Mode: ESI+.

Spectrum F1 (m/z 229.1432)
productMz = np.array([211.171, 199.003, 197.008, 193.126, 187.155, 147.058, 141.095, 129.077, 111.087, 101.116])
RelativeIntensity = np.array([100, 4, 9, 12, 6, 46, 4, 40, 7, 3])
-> Ion formula probably C12H21O4+. A better scan would help confirm this. Some main peaks are unassigned, so the spectrum may be mixed. Retention time: 15.0 min.

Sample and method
Organism or sample type: Homo sapiens
Acquired on: LTQ Orbitrap Velos (Thermo Scientific)
Preparation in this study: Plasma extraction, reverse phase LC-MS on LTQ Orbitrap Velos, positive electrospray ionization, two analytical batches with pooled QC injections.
Material: maternal plasma
Title: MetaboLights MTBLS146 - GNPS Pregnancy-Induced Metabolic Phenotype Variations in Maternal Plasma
Keywords: Homo sapiens
